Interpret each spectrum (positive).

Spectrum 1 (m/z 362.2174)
VERY STRONG (above 60% of base peak): 59.0490 [C3H7O+], 99.0438 [C5H7O2+], 101.0596 [C5H9O2+], 115.0764, 144.8571
STRONG (25-60%): 111.0800 [C7H11O+], 267.8994, 285.9536
Annotation: Ion C17H32NO7+, likely [M+NH4]+ of C17H28O7; structure open. This scan alone may not settle the call. RT = 240 s CE 30.

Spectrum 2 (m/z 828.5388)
VERY STRONG (above 60% of base peak): 184.0732 [C5H15NO4P+]
WEAK (below 5%): 124.9999, 185.0772, 828.5300 [C44H79NO11P+ (precursor)]
Annotation: [M+H]+ of C44H78NO11P; a weak lead is CCCCCC=CCC1C(=CC2OC2CCCC(=O)OC(COC(=O)CCCCCCCCCCCCCCC)COP(=O)([O-])OCC[N+](C)(C)C)C(=O)CC1O or something close to it. RT = 240 s CE 30.
Structure candidates for C44H78NO11P [M+H]+, most likely first: CCCCCC=CCC1C(=CC2OC2CCCC(=O)OC(COC(=O)CCCCCCCCCCCCCCC)COP(=O)([O-])OCC[N+](C)(C)C)C(=O)CC1O, p=0.41; CCCCCCC=CCCCCCCCC(=O)OCC(COP(=O)([O-])OCC[N+](C)(C)C)OC(=O)CCCC=CCC1C(=O)CC(O)C1C=CC(O)CCCCC, p=0.03; other, p=0.56

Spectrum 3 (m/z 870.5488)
VERY STRONG (above 60% of base peak): 184.0734 [C5H15NO4P+]
MEDIUM (5-25%): 824.5063 [C44H75NO11P+ (C2H6O lost)]
WEAK (below 5%): 104.1067, 124.9996, 185.0766, 870.5479 [C46H81NO12P+ (precursor)]
Annotation: Tentative composition C46H81NO12P+. RT = 241 s CE 30.
Structure candidates for C46H81NO12P [M+H]+, most likely first: CCCCCC(O)C=CC1C(=O)CC(O)C1CCCCCCC(=O)OCC(COP(=O)(O)OCC[N+](C)(C)C)OC(=O)CCCCCCCCc1oc(CCC)c(C)c1C, p=0.06; CCCCCC(O)C=CC1C(=O)CC(O)C1CCCCCCC(=O)OC(COC(=O)CCCCCCCCc1oc(CCC)c(C)c1C)COP(=O)(O)OCC[N+](C)(C)C, p=0.06; other, p=0.88

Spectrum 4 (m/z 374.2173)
VERY STRONG (above 60% of base peak): 59.0607, 88.1118 [C5H14N+], 113.0601 [C6H9O2+]
STRONG (25-60%): 99.8520
Annotation: Tentative composition C18H32NO7+. This ion alone may not settle the call. The spectrum may be mixed. RT = 239 s CE 30.

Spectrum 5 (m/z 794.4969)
VERY STRONG (above 60% of base peak): 184.0731 [C5H15NO4P+]
MEDIUM (5-25%): 86.0964 [C5H12N+]
WEAK (below 5%): 104.1073, 139.0514, 185.0771
Annotation: Likely the lipid PS 37:6 (C43H72NO10P, [M+H]+). RT = 240 s CE 30.

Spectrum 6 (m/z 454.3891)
VERY STRONG (above 60% of base peak): 110.0962 [C7H12N+], 436.3601, 454.3904 [C27H52NO4+ (precursor)]
STRONG (25-60%): 85.0282 [C4H5O2+], 108.0808 [C7H10N+], 109.0887, 345.2795
MEDIUM (5-25%): 318.7305, 377.2946, 396.3287
Annotation: Tentative composition C27H52NO4+. This scan alone may not settle the call. The spectrum may be mixed. RT = 241 s CE 30.

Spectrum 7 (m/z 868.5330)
VERY STRONG (above 60% of base peak): 184.0732 [C5H15NO4P+]
WEAK (below 5%): 102.0910, 104.1066, 123.1165, 124.9995, 185.0769, 216.1228, 285.1806, 868.5433
Annotation: Tentative composition C46H79NO12P+. RT = 241 s CE 30.

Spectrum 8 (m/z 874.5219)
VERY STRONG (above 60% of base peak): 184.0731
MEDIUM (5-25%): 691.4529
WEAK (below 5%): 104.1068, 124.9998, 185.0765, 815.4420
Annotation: Tentative composition C46H78NNaO11P+. This ion alone may not settle the call. RT = 242 s CE 30.

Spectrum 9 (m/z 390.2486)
VERY STRONG (above 60% of base peak): 149.0233 [C8H5O3+]
STRONG (25-60%): 71.0858 [C5H11+], 88.1121 [C5H14N+], 150.0272, 199.1225
Annotation: Tentative composition C19H36NO7+. This scan alone may not settle the call. RT = 240 s CE 30.

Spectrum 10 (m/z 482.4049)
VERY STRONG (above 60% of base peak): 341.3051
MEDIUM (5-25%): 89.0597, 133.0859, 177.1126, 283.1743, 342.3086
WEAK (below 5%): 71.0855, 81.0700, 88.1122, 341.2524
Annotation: Ion C25H56NO7+, likely [M+NH4]+ of C25H52O7; structure open. Some main peaks are unassigned, so the spectrum may be mixed. The spectrum may be mixed. RT = 240 s CE 30.

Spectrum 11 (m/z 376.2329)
VERY STRONG (above 60% of base peak): 64.9101, 86.0489, 88.1117 [C5H14N+], 97.0647 [C6H9O+], 113.0597 [C6H9O2+], 321.9300
Annotation: Tentative composition C18H34NO7+. This scan alone may not settle the call. RT = 240 s CE 30.

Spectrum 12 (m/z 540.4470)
VERY STRONG (above 60% of base peak): 89.0596, 133.0856
STRONG (25-60%): 177.1118
MEDIUM (5-25%): 71.0855 [C5H11+], 85.1011 [C6H13+], 113.1331 [C8H17+], 123.1162 [C9H15+], 284.1191, 327.2028, 489.7396
Annotation: [M+NH4]+ of C28H58O8; a weak lead is CCCCCCCCCCCCCCOCCOCCOCCOCCOCCOCCOCCO or something close to it. RT = 240 s CE 30.
Structure candidates for C28H58O8 [M+NH4]+, most likely first: CCCCCCCCCCCCCCOCCOCCOCCOCCOCCOCCOCCO, p=0.58; other, p=0.42

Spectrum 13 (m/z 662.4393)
VERY STRONG (above 60% of base peak): 184.0731 [C5H15NO4P+]
WEAK (below 5%): 86.0963, 104.1067, 123.0809, 124.9992, 185.0755, 521.3820, 662.4402 [C34H65NO9P+ (precursor)]
Annotation: Likely the lipid PS O-28:2 (C34H64NO9P, [M+H]+). RT = 240 s CE 30.

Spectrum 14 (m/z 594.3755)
VERY STRONG (above 60% of base peak): 184.0728 [C5H15NO4P+]
STRONG (25-60%): 327.2905
MEDIUM (5-25%): 123.1162 [C9H15+], 191.8943
Annotation: Likely the lipid PS O-23:1 (C29H56NO9P, [M+H]+). RT = 241 s CE 30.

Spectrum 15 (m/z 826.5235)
VERY STRONG (above 60% of base peak): 184.0732 [C5H15NO4P+]
WEAK (below 5%): 125.0000, 159.0022, 185.0776, 481.2106, 643.4387, 826.5174 [C44H77NO11P+ (precursor)]
Annotation: Tentative composition C44H77NO11P+. RT = 240 s CE 30.

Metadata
Species: Caenorhabditis elegans
Mass spectrometer: Thermo Orbitrap ID-X Tribrid
Time: day 1 adult
Material: whole worms (day 1 adults)
Method: positive mode lipidomics, C18
Medium: NGM plates with OP50, 51 mM NaCl
Genotype: wild type
Sample metadata: sample source: C.Elegans tissue
Dataset: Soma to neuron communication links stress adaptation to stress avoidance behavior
